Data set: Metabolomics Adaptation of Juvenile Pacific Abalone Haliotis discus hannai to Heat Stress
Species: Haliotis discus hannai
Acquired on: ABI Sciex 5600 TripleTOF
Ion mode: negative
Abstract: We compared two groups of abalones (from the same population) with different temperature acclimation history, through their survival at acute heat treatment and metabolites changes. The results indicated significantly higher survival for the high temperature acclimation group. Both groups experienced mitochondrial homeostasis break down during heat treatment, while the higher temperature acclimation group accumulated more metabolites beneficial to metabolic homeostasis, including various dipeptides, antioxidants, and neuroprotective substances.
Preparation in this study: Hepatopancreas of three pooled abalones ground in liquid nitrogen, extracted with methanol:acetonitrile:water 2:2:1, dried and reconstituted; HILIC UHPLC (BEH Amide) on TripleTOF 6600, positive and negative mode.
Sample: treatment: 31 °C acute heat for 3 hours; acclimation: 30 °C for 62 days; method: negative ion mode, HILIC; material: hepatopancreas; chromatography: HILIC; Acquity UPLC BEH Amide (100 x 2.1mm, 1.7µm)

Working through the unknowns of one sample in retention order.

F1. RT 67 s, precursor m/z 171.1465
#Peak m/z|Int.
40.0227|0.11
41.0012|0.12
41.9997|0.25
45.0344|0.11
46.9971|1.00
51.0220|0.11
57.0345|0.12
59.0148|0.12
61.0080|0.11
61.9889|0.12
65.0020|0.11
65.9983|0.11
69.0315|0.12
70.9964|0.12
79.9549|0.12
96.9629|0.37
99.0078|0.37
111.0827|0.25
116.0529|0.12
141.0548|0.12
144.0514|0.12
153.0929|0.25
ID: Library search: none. No confident formula.

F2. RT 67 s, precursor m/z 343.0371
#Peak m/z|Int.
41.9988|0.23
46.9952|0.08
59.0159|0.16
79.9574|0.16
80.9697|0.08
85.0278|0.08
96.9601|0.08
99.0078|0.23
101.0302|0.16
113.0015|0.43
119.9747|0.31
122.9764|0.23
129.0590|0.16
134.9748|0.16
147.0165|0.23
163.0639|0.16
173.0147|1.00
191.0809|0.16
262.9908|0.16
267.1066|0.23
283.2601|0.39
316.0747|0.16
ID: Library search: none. No confident formula. Low-mass fragments fit 59.0159 C2H3O2-.

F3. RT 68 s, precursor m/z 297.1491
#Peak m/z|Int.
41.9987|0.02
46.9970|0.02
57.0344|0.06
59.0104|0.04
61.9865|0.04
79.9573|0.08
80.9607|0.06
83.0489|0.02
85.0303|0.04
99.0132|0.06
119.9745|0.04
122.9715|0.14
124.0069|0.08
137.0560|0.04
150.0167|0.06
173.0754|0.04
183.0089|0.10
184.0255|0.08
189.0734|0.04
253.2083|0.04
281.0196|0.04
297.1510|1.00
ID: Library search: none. No confident formula. Low-mass fragments fit 85.0303 C4H5O2-, 57.0344 C3H5O-.

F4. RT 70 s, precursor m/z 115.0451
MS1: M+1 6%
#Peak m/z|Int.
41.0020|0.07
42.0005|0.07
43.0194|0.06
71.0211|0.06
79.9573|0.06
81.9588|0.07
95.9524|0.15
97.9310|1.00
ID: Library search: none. No confident formula.

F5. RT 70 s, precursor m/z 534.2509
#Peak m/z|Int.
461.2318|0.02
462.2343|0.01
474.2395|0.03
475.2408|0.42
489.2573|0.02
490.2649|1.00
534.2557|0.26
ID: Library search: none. Candidate ion formulas, none certain: C28H40NO7S- (score 0.10, explains 100%). Losses from the precursor: CO2 to 490.2649.

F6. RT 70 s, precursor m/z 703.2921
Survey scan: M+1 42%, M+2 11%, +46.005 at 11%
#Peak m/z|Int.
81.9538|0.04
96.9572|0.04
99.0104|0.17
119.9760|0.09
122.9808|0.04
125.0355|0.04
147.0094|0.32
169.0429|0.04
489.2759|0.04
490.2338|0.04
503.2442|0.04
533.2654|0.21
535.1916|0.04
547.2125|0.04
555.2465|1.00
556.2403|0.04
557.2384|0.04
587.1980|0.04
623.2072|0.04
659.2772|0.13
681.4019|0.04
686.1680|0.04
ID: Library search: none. Candidate ion formulas, none certain: C31H47N2O16- (score 0.20, explains 82%). Low-mass fragments fit 99.0104 C4H3O3-.

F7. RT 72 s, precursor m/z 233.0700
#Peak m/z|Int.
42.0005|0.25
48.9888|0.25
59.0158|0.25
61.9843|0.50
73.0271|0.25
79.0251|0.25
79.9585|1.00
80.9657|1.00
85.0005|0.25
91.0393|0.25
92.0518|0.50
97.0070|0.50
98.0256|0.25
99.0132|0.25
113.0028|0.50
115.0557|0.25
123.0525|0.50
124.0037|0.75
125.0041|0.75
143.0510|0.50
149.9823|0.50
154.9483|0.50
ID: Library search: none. Candidate ion formulas, none certain: C7H13N4O3S- (score 0.09, explains 64%). Losses from the precursor: C2H8NO4P to 92.0518. Low-mass fragments fit 98.0256 C4H4NO2-, 92.0518 C6H6N-, 91.0393 C3H7O3-, 59.0158 C2H3O2-.

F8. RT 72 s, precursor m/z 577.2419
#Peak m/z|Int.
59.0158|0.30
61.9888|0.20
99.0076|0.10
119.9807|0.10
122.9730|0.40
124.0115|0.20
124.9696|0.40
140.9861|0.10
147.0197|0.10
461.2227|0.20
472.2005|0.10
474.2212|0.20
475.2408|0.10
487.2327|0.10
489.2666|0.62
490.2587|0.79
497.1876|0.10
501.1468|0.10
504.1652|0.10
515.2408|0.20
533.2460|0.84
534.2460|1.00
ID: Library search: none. No confident formula. Losses from the precursor: HNCO to 534.2460. Low-mass fragments fit 59.0158 C2H3O2-. The spectrum may be mixed.

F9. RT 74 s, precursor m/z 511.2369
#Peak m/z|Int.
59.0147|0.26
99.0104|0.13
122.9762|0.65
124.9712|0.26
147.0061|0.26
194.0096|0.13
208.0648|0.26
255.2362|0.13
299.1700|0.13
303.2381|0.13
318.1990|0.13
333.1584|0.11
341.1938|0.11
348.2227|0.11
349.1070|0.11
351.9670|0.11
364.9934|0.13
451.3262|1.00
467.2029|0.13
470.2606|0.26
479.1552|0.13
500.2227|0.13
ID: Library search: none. No confident formula. Low-mass fragments fit 99.0104 C4H3O3-, 59.0147 C2H3O2-.

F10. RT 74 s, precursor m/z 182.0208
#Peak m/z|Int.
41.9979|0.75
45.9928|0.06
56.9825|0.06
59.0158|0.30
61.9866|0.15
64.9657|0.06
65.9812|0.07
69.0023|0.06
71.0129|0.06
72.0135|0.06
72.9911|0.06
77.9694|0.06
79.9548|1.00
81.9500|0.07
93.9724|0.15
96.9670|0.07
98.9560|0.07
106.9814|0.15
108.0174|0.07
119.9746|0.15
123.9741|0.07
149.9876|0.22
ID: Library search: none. No confident formula. Low-mass fragments fit 71.0129 C3H3O2-, 59.0158 C2H3O2-.

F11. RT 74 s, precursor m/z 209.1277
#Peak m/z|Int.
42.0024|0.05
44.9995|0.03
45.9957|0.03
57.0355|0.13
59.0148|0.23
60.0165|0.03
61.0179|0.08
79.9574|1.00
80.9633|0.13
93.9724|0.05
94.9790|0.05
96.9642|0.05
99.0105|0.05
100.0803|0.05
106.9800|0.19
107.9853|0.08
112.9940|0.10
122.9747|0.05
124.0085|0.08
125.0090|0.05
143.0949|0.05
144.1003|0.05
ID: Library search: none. No confident formula. Low-mass fragments fit 59.0148 C2H3O2-, 57.0355 C3H5O-.

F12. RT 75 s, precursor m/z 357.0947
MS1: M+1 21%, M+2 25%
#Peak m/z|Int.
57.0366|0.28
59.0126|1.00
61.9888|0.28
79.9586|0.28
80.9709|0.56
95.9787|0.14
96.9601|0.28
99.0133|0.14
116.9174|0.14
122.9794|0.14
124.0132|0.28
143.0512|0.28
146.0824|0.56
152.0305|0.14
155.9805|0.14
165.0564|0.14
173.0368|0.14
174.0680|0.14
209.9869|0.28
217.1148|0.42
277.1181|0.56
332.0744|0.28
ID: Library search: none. No confident formula. Low-mass fragments fit 146.0824 C6H12NO3-, 57.0366 C3H5O-.

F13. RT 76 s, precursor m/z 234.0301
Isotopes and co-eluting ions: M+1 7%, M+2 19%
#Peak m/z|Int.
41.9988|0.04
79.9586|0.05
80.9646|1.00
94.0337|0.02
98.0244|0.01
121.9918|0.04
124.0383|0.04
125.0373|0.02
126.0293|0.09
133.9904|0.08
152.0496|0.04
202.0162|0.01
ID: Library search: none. No confident formula.

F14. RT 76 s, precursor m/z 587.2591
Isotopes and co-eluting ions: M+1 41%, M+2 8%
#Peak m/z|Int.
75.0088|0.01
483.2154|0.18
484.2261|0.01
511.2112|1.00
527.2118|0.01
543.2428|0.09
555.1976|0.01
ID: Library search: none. Candidate ion formulas, none certain: C30H39N2O10- (score 0.10, explains 95%).

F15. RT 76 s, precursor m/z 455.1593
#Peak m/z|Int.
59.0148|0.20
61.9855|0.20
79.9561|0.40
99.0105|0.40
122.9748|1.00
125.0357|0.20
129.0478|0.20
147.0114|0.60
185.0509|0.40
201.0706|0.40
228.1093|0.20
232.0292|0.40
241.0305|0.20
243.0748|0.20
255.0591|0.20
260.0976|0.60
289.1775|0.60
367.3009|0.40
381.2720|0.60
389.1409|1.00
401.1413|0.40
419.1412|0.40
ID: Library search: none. No confident formula. Losses from the precursor: 2 H2O to 419.1412. Low-mass fragments fit 99.0105 C4H3O3-, 59.0148 C2H3O2-.

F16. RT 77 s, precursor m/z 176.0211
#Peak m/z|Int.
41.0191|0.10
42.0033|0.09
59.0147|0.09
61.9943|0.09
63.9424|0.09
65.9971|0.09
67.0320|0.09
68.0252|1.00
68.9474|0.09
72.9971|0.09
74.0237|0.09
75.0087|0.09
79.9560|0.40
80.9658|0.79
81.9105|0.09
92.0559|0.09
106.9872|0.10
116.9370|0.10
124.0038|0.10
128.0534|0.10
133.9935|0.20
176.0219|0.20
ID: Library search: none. No confident formula. Low-mass fragments fit 75.0087 C2H3O3-, 59.0147 C2H3O2-.

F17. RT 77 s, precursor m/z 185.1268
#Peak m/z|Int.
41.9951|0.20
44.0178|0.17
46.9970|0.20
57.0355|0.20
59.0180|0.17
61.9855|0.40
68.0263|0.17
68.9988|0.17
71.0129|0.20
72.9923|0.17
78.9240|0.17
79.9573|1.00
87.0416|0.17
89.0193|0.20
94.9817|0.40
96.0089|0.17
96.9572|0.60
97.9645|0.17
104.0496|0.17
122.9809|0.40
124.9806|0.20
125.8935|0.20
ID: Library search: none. No confident formula. Low-mass fragments fit 71.0129 C3H3O2-.

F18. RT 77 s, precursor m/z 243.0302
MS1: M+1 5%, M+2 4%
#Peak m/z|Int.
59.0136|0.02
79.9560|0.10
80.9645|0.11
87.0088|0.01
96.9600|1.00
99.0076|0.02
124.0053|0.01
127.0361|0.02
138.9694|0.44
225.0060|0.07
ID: Reads as inorganic or metal-containing ion.

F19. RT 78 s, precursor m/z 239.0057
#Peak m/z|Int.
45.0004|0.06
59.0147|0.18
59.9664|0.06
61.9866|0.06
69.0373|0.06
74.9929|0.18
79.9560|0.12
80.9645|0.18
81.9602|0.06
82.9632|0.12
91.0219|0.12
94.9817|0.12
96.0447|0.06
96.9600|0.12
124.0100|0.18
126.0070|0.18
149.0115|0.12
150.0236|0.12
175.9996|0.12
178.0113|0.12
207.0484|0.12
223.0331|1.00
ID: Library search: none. No confident formula.

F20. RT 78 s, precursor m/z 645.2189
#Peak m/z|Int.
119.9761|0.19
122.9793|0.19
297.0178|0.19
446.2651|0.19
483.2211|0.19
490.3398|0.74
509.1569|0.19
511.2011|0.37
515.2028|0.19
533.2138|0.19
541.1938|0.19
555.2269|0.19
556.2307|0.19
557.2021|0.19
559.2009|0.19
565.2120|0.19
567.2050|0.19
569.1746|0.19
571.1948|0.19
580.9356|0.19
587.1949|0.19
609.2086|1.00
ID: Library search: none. No confident formula. Losses from the precursor: 2 H2O to 609.2086.

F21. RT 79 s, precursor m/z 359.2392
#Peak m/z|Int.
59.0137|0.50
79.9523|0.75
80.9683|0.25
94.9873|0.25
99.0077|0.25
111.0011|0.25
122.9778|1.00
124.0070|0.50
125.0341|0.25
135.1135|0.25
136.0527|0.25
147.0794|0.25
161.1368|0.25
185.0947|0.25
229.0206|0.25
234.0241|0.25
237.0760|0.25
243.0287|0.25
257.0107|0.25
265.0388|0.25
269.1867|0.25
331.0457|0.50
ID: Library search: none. No confident formula. Low-mass fragments fit 135.1135 C5H15N2O2-, 59.0137 C2H3O2-.

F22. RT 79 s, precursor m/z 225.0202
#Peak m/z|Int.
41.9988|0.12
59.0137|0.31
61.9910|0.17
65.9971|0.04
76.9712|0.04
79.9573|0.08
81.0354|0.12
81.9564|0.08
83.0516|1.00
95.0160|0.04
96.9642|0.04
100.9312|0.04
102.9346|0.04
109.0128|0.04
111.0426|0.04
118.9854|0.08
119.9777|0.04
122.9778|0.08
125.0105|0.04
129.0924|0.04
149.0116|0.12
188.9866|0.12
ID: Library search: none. Candidate ion formulas, none certain: C10H9O4S- (score 0.20, explains 52%). Low-mass fragments fit 59.0137 C2H3O2-. The spectrum may be mixed.
